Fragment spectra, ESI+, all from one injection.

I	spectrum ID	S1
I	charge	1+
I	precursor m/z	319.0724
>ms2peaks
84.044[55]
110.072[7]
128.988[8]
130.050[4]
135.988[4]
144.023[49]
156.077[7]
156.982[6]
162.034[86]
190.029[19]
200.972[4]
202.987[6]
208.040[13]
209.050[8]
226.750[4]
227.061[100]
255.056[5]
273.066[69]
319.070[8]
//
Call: Precursor loses CH2O2 to 273.066, C5H7NO3 to 190.029. Fragments with one fitting formula: 156.077 C6H10N3O2+, 84.044 C4H6NO+. No confident formula. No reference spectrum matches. Eluted at 57 s.

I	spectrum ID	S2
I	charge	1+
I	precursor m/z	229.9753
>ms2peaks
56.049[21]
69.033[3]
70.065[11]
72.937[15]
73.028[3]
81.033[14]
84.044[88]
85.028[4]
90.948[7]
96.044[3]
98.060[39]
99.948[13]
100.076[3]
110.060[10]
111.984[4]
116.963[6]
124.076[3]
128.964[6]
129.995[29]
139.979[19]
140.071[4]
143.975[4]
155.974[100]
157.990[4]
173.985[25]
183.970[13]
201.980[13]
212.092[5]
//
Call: Reads as iron adduct ion (FeC6H8NO5+). Eluted at 57 s.

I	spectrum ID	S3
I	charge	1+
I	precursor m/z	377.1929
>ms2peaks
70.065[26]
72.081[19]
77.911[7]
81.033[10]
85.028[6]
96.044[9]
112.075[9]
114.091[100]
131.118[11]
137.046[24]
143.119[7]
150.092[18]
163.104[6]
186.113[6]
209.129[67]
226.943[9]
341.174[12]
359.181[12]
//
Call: Precursor loses H2O to 359.181. Tentative formulas, best first: C16H29N2O8+ (score 0.70, explains 74%). If right, neutral C16H28N2O8, [M+H]+. If C16H29N2O8+: peaks explained: 359.181 C16H27N2O7+, 209.129 C11H17N2O2+, 186.113 C9H16NO3+, 150.092 C9H12NO+, 143.119 C7H15N2O+, 131.118 C6H15N2O+, 114.091 C6H12NO+, 112.075 C6H10NO+, 96.044 C5H6NO+, 85.028 C4H5O2+, 81.033 C5H5O+, 72.081 C4H10N+, 70.065 C4H8N+. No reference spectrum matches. Eluted at 54 s.

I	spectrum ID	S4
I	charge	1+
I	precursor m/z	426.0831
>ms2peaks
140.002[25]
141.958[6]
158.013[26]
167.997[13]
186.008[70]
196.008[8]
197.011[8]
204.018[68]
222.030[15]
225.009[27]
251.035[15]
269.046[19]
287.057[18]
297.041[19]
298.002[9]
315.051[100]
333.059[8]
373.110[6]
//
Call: Likely metal adduct ion. Eluted at 58 s.

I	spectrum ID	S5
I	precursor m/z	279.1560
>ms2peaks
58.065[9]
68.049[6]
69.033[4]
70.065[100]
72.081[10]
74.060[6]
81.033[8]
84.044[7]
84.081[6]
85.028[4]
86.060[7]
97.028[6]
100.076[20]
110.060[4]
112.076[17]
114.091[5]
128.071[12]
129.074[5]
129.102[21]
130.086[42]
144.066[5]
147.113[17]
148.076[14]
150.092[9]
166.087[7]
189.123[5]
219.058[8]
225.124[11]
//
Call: Ion C11H23N2O6+, likely [M+H]+ of C11H22N2O6; structure open. Class: Carboxylic acids and derivatives. A better scan would help confirm this. Eluted at 51 s.
Ranked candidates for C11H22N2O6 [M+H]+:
- 0.36 NC(CCCCNCC(=O)C(O)C(O)CO)C(=O)O
- 0.21 NC(CCCCNCC1(O)OCC(O)C1O)C(=O)O
- 0.43 not listed
Peak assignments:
- 58.065: C3H8N+
- 68.049: C4H6N+
- 70.065: C4H8N+
- 72.081: C4H10N+
- 74.060: C3H8NO+
- 81.033: C5H5O+
- 84.044: C4H6NO+
- 84.081: C5H10N+
- 86.060: C4H8NO+
- 97.028: C5H5O2+
- 100.076: C5H10NO+
- 112.076: C6H10NO+
- 114.091: C6H12NO+
- 128.071: C6H10NO2+
- 129.102: C6H13N2O+
- 130.086: C6H12NO2+
- 144.066: C6H10NO3+
- 147.113: C6H15N2O2+
- 148.076: C9H10NO+
- 150.092: C9H12NO+
- 166.087: C9H12NO2+
- 189.123: C8H17N2O3+ (loss of C3H6O3)
- 225.124: C11H17N2O3+ (loss of 3 H2O)

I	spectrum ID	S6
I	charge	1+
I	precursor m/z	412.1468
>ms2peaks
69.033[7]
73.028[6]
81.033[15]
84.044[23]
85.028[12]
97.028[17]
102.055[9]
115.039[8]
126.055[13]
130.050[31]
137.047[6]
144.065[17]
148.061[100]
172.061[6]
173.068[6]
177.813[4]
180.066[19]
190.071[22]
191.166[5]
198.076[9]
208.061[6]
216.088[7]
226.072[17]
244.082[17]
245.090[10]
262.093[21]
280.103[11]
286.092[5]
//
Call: Precursor loses C5H8O4 to 280.103. Fragments with one fitting formula: 144.065 C6H10NO3+, 130.050 C5H8NO3+, 126.055 C6H8NO2+, 115.039 C5H7O3+, 102.055 C4H8NO2+, 85.028 C4H5O2+, 84.044 C4H6NO+, 81.033 C5H5O+, 73.028 C3H5O2+, 69.033 C4H5O+. Tentative formulas, best first: C16H30NO7S2+ (score 0.10, explains 100%). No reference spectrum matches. Eluted at 54 s.

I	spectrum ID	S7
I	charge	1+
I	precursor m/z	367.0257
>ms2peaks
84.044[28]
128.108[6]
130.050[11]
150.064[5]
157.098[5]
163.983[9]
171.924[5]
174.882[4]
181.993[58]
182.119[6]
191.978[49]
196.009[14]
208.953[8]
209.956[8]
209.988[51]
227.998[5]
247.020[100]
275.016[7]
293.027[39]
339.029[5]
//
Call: Fragments with one fitting formula: 130.050 C5H8NO3+, 84.044 C4H6NO+. No confident formula. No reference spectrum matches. Eluted at 57 s.

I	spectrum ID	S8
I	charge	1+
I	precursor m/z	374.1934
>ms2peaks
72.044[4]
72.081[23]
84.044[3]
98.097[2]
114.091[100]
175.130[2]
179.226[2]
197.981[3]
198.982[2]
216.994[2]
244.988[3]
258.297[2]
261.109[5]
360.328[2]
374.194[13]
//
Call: Fragments with one fitting formula: 114.091 C6H12NO+, 72.081 C4H10N+. Tentative formulas, best first: C16H28N3O7+ (score 0.39, explains 65%). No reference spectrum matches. Eluted at 56 s.

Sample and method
Organism or sample type: Burkholderia
Acquired on: Orbitrap ID-X
Run details: extract: butanol; method: Orbitrap ID-X LC-MS/MS; medium: M20
Dataset: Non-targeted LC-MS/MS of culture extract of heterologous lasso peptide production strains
